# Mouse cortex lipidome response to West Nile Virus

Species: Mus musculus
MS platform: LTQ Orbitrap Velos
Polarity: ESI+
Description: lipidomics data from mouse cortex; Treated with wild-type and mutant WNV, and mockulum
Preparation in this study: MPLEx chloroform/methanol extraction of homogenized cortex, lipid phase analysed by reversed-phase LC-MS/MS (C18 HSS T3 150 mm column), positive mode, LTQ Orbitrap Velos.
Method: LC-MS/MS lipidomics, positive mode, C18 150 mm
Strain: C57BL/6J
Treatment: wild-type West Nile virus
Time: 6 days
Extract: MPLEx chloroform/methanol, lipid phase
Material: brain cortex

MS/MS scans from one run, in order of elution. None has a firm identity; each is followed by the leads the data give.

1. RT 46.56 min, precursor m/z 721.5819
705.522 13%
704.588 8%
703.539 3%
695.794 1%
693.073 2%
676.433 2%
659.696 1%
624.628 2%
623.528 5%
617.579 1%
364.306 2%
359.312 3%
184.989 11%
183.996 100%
Tentative composition C39H82N2O7P+. A better scan would help confirm this.

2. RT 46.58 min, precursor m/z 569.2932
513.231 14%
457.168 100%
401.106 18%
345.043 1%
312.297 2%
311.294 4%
Neutral losses: C4H8 to 513.231. Tentative formulas, best first: C29H45O11+ (94% of fragment height). Top candidate: [M+H]+ of C29H44O11. Assuming C29H45O11+: peaks explained: 513.231 C25H37O11+, 457.168 C21H29O11+, 401.106 C17H21O11+.

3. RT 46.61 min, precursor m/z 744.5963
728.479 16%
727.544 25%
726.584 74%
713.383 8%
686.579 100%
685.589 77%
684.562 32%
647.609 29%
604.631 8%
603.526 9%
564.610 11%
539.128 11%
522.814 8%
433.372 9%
Tentative composition C42H82NO9+. A better scan would help confirm this.

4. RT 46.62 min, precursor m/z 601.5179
601.518 100% [precursor]
163.148 21% [C12H19+]
149.132 12% [C11H17+]
137.132 11% [C10H17+]
135.117 20% [C10H15+]
133.101 10% [C10H13+]
123.117 23% [C9H15+]
121.101 33% [C9H13+]
109.101 41% [C8H13+]
107.085 24% [C8H11+]
97.101 20% [C7H13+]
95.085 64% [C7H11+]
93.070 33% [C7H9+]
91.054 9% [C7H7+]
C39H69O4+; most likely C39H70O5 as [M+H-H2O]+. No structure assigned. (p = 0.82)

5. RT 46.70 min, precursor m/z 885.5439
867.550 3%
787.600 2%
701.467 1%
700.551 59% [C44H77O4P+•]
699.582 6%
643.589 2%
626.570 2%
625.536 100%
341.244 18% [C16H38O5P+]
285.150 2%
267.280 2%
C47H82O13P+; most likely C47H81O13P as [M+H]+. No structure assigned. A better scan would help confirm this. (p = 0.92)

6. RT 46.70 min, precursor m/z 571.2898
515.229 13% [C23H42NaO7P2+ (C4H8 lost)]
459.166 100% [C19H34NaO7P2+]
458.172 8%
457.171 1%
403.103 19% [C15H26NaO7P2+]
402.107 2%
347.039 1%
[M+Na]+ of C27H50O7P2; best candidate, uncertain: Belfosdil, CCCCOP(=O)(CC(CCOc1ccccc1)CP(=O)(OCCCC)OCCCC)OCCCC. (p = 0.57).
Chance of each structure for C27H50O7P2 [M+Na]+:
Belfosdil, CCCCOP(=O)(CC(CCOc1ccccc1)CP(=O)(OCCCC)OCCCC)OCCCC: 0.57
not listed: 0.43

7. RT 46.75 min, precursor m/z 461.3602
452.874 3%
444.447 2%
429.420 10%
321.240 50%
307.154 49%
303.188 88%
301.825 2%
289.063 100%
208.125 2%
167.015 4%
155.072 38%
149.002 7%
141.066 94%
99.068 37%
Tentative composition C29H49O4+. Another ion of the same compound would help confirm this. Much of the strong signal is not assigned to this ion.

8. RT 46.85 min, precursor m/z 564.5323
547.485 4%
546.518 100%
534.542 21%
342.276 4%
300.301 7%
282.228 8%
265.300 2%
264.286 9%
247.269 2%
Tentative composition C36H70NO3+.
